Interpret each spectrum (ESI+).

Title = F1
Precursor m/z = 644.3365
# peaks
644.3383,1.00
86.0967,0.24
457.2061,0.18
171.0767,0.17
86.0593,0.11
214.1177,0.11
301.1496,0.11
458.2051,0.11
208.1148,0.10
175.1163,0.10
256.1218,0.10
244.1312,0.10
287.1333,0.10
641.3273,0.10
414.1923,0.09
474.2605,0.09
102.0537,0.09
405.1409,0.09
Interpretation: Small ions: 86.0967 C5H12N+, 86.0593 C4H8NO+. Possible markers: 86.0967 (leucine or isoleucine immonium). No confident formula. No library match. Elutes at 1.4 min.

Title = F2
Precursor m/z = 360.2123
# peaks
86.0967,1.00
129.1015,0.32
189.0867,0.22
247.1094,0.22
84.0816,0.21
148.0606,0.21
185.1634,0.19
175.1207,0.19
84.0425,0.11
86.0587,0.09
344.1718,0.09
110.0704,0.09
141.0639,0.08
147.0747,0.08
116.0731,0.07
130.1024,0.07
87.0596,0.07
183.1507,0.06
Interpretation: Likely formula C16H29N3O6 ([M+H]+, ion C16H30N3O6+). Confidence 0.78. Elutes at 1.4 min.
Chance of each structure for C16H29N3O6 [M+H]+: Leu-Val-Glu, CC(C)CC(N)C(=O)NC(C(=O)NC(CCC(=O)O)C(=O)O)C(C)C (0.32); Ile-Val-Glu, CCC(C)C(N)C(=O)NC(C(=O)NC(CCC(=O)O)C(=O)O)C(C)C (0.16); Val-Ile-Glu, CCC(C)C(NC(=O)C(N)C(C)C)C(=O)NC(CCC(=O)O)C(=O)O (0.11); Val-Leu-Glu, CC(C)CC(NC(=O)C(N)C(C)C)C(=O)NC(CCC(=O)O)C(=O)O (0.03); other (0.38)
Fragment ions: m/z 189.0867 C7H13N2O4+ (loss of C9H17NO2); m/z 148.0606 C5H10NO4+; m/z 129.1015 C6H13N2O+; m/z 110.0704 C5H8N3+; m/z 86.0967 C5H12N+; m/z 84.0816 C5H10N+

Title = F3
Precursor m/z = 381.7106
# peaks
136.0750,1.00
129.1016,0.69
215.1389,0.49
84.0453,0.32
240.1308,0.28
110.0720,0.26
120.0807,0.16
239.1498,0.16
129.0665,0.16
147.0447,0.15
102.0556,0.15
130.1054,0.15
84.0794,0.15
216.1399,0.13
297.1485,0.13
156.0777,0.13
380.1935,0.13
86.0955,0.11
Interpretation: Small ions: 120.0807 C8H10N+, 102.0556 C4H8NO2+, 86.0955 C5H12N+, 84.0453 C4H6NO+. Possible markers: 120.0807 (phenylalanine immonium), 84.0453 (glutamate or glutamine fragment). No confident formula. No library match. Elutes at 1.5 min.

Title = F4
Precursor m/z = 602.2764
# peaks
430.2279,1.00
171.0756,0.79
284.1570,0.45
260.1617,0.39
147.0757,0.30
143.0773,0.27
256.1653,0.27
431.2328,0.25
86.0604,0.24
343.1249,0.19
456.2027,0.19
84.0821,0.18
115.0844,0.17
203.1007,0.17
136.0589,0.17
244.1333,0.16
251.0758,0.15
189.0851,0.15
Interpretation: Likely formula C24H39N7O11 ([M+H]+, ion C24H40N7O11+). This scan alone may not settle the call. Confidence 0.86. Elutes at 1.5 min.
Fragment ions: m/z 456.2027 C14H30N7O10+ (loss of C10H10O); m/z 284.1570 C8H22N5O6+; m/z 256.1653 C12H22N3O3+; m/z 251.0758 C9H15O8+; m/z 244.1333 C15H18NO2+; m/z 171.0756 C7H11N2O3+; m/z 147.0757 C5H11N2O3+; m/z 86.0604 C4H8NO+

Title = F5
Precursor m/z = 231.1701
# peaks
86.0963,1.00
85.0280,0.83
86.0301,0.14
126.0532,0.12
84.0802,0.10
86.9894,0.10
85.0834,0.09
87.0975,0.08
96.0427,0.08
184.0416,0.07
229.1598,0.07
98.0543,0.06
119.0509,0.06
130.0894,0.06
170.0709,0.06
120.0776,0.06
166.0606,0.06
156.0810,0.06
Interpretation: Likely formula C11H22N2O3 ([M+H]+, ion C11H23N2O3+). Likely class: Carboxylic acids and derivatives. Confidence 0.80. Elutes at 1.5 min.
Fragment ions: m/z 86.0963 C5H12N+ (loss of C6H11NO3); m/z 85.0280 C4H5O2+ (loss of C7H18N2O); m/z 84.0802 C5H10N+ (loss of C6H13NO3)

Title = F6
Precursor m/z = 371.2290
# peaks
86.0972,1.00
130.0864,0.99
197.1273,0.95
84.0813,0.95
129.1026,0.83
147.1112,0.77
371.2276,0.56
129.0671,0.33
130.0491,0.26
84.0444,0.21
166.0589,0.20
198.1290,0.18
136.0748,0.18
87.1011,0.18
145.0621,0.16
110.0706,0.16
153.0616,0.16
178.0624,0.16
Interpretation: Ion formula C17H31N4O5+; adduct and structure open. This scan alone may not settle the call. Confidence 0.94. Elutes at 1.5 min.
Fragment ions: m/z 371.2276 precursor; m/z 197.1273 C10H17N2O2+ (loss of C7H14N2O3); m/z 178.0624 C10H10O3+•; m/z 136.0748 C8H10NO+; m/z 130.0864 C6H12NO2+; m/z 130.0491 C5H8NO3+; m/z 129.1026 C6H13N2O+; m/z 110.0706 C5H8N3+; m/z 86.0972 C5H12N+; m/z 84.0813 C5H10N+; m/z 84.0444 C4H6NO+

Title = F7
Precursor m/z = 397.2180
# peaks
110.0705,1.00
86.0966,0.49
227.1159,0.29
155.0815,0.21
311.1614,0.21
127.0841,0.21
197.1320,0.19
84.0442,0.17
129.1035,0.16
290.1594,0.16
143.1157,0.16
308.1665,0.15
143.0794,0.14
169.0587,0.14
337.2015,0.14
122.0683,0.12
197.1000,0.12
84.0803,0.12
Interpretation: Ion formula probably C17H29N6O5+. This scan alone may not settle the call. Confidence 0.61. Elutes at 1.5 min.
Fragment ions: m/z 290.1594 C14H20N5O2+ (loss of C3H9NO3); m/z 227.1159 C11H17NO4+•; m/z 169.0587 C5H7N5O2+•; m/z 155.0815 C7H11N2O2+; m/z 110.0705 C5H8N3+; m/z 86.0966 C5H12N+; m/z 84.0803 C5H10N+; m/z 84.0442 C4H6NO+

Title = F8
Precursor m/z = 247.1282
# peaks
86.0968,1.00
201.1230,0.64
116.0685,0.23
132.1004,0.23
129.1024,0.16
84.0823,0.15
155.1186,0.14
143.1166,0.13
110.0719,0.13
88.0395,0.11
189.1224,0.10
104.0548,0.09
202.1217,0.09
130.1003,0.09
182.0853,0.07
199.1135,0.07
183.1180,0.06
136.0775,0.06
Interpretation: Likely formula C10H18N2O5 ([M+H]+, ion C10H19N2O5+). Confidence 0.82. Elutes at 1.5 min.
Chance of each structure for C10H18N2O5 [M+H]+: aspartylleucine, CC(C)CC(NC(=O)C(N)CC(=O)O)C(=O)O (0.07); beta-Aspartylleucine, CC(C)CC(NC(=O)CC(N)C(=O)O)C(=O)O (0.04); Leu-Asp, CC(C)CC(N)C(=O)NC(CC(=O)O)C(=O)O (0.04); other (0.85)
Fragment ions: m/z 201.1230 C9H17N2O3+ (loss of CH2O2); m/z 189.1224 C8H17N2O3+ (loss of C2H2O2); m/z 155.1186 C8H15N2O+ (loss of C2H4O4); m/z 129.1024 C6H13N2O+ (loss of C4H6O4); m/z 88.0395 C3H6NO2+ (loss of C7H13NO3); m/z 86.0968 C5H12N+ (loss of C5H7NO5)

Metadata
Acquired on: maXis
Strain: Propionibacterium acnes SK182
Run type: medium control
Extract: methanol
Time: 72 h anaerobic incubation
Medium: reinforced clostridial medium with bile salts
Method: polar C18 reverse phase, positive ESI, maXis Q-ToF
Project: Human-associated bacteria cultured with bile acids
